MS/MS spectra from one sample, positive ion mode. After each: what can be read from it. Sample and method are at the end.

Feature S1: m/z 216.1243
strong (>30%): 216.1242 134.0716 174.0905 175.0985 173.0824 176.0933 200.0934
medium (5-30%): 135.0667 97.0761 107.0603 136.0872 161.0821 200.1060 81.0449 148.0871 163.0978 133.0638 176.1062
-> Composition C11H14N5+; not identified further. This scan alone may not settle the call. Estimated probability 0.94. It comes off at 461 s.

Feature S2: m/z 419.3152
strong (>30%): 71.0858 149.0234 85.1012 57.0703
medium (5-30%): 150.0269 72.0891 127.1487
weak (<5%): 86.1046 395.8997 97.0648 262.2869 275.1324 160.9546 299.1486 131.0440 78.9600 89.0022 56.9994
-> Candidate ion formulas, none certain: C26H43O4+, score 0.78. If right, neutral C26H42O4, [M+H]+. Assuming C26H43O4+: main product ions: 149.0234 C8H5O3+, 71.0858 C5H11+. It comes off at 459 s.

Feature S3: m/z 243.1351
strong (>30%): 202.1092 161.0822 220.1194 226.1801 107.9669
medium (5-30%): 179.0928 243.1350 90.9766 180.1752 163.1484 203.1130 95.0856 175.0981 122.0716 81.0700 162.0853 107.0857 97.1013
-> Composition C12H15N6+; not identified further. This ion alone may not settle the call. It comes off at 464 s.

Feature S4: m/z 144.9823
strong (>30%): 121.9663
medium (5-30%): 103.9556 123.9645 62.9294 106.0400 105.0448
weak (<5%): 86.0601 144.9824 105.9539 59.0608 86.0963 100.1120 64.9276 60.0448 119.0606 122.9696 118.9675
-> Reads as inorganic or metal-containing ion. Estimated probability 0.80. It comes off at 462 s.

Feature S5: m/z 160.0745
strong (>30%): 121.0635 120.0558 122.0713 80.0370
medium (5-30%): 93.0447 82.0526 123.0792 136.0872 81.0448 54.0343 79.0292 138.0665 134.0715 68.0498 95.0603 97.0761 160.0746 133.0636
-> Fragments with one fitting formula: 120.0558 C6H6N3+, 97.0761 C5H9N2+, 93.0447 C5H5N2+, 68.0498 C4H6N+, 54.0343 C3H4N+. It comes off at 466 s.

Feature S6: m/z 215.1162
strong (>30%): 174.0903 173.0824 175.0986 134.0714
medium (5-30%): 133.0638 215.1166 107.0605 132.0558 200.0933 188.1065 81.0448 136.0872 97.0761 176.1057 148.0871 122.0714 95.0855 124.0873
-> Neutral losses: HCN to 188.1065. Fragments with one fitting formula: 173.0824 C9H9N4+, 136.0872 C7H10N3+, 107.0605 C6H7N2+, 97.0761 C5H9N2+, 81.0448 C4H5N2+. It comes off at 462 s.

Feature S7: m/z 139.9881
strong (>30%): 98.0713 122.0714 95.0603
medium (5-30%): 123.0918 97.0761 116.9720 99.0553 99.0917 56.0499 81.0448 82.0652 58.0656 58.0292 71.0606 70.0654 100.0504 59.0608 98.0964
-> No annotation. It comes off at 475 s.

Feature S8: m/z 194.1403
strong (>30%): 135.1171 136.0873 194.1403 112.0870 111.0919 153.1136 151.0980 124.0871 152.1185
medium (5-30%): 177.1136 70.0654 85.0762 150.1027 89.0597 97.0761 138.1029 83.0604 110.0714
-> Neutral losses: NH3 to 177.1136. Ion formula probably C9H16N5+. This scan alone may not settle the call. Estimated probability 0.81. It comes off at 461 s.

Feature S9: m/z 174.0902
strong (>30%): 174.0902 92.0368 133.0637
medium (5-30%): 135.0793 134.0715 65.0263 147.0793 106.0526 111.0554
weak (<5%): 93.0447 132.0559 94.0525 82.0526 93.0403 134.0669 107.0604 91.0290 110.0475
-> Neutral losses: HCN to 147.0793. Fragments with one fitting formula: 134.0715 C7H8N3+, 132.0559 C7H6N3+. It comes off at 467 s.

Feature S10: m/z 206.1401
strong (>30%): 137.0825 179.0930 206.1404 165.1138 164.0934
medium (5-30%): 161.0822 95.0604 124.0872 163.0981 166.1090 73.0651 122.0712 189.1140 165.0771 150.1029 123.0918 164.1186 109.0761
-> Neutral losses: NH3 to 189.1140, C3H6 to 164.0934, C2H7N to 161.0822. Fragment formulas: 165.1138 C8H13N4+, 164.0934 C7H10N5+, 161.0822 C8H9N4+, 137.0825 C6H9N4+. Ion formula probably C10H16N5+. Estimated probability 0.68. It comes off at 464 s.

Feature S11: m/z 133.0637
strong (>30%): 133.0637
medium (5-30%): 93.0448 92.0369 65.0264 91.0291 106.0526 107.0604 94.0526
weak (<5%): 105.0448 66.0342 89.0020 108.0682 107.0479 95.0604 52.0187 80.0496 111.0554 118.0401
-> Neutral losses: HCN to 106.0526. Fragments with one fitting formula: 118.0401 C6H4N3+, 105.0448 C6H5N2+, 93.0448 C5H5N2+, 91.0291 C5H3N2+, 66.0342 C4H4N+. It comes off at 473 s.

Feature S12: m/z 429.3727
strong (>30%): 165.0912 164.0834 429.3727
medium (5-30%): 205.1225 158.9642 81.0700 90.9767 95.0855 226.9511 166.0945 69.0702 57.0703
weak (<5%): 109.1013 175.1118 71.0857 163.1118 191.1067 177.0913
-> Fragments: 205.1225 C13H17O2+, 165.0912 C10H13O2+, 81.0700 C6H9+. Ion C29H49O2+, likely [M+H]+ of C29H48O2; structure open. Estimated probability 0.76. It comes off at 465 s.
Candidates, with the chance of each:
Cc1c(C)c2c(c(C)c1O)CCC(C)(C=CCC(C)CCCC(C)CCCC(C)C)O2 as [M+H]+, p=0.13
Cc1c(C)c2c(c(C)c1O)CCC(C)(CCCC(C)CCCC(C)CCCC(C)(C)O)O2 as [M+H-H2O]+, p=0.07
13-hydroxy-alpha-tocopherol, Cc1c(C)c2c(c(C)c1O)CCC(C)(CCCC(C)CCCC(C)CCCC(C)CO)O2 as [M+H-H2O]+, p=0.04
not listed, p=0.76

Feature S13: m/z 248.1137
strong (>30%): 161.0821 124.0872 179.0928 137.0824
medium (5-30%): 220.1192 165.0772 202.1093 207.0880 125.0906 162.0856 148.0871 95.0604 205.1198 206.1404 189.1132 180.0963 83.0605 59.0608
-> Neutral losses: CO to 220.1192, CH2O2 to 202.1093. Peaks explained: 161.0821 C8H9N4+, 124.0872 C6H10N3+. Ion formula probably C11H14N5O2+. Estimated probability 0.61. It comes off at 460 s.

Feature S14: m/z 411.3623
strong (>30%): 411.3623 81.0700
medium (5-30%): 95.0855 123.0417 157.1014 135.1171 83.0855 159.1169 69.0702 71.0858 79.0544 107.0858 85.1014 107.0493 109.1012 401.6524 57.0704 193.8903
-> Fragment formulas: 157.1014 C12H13+, 95.0855 C7H11+, 81.0700 C6H9+. Ion formula probably C29H47O+. Estimated probability 0.76. It comes off at 462 s.
Candidates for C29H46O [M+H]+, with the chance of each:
Stigmasta-3,5-dien-7-one, CCC(CCC(C)C1CCC2C3C(=O)C=C4C=CCCC4(C)C3CCC12C)C(C)C, p=0.13
C=C1C(=C)C2(C)C(CCC3C4CCC(C(C)CCCC(C)C)C4(C)CCC32)CC1=O, p=0.07
CCC(C=CCC1CCC2C3CC(=O)C4CC=CCC4(C)C3CCC12CC)C(C)C, p=0.07
CCC(CCC(C)C1CCC2C3CC(=O)C4=CC=CCC4(C)C3CCC12C)C(C)C, p=0.04
stigmast-1,4-dien-3-one, CCC(CCC(C)C1CCC2C3CCC4=CC(=O)C=CC4(C)C3CCC12C)C(C)C, p=0.04
not listed, p=0.65

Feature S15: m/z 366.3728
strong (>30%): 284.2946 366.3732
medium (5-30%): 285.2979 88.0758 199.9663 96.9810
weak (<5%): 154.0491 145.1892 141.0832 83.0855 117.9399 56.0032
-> Ion C24H48NO+, likely [M+H]+ of C24H47NO; structure open. This scan alone may not settle the call. Estimated probability 0.91. It comes off at 471 s.
Candidates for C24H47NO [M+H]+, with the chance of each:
N-cyclohexyloctadecanamide, CCCCCCCCCCCCCCCCCC(=O)NC1CCCCC1, p=0.43
not listed, p=0.57

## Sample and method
Sample origin: Homo sapiens
Acquired on: Q Exactive
Study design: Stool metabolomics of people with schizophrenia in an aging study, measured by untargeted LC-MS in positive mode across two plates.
Material: stool
Clinical group: schizophrenia
Method: positive mode, Q Exactive
Dataset: Schizophrenia and aging study
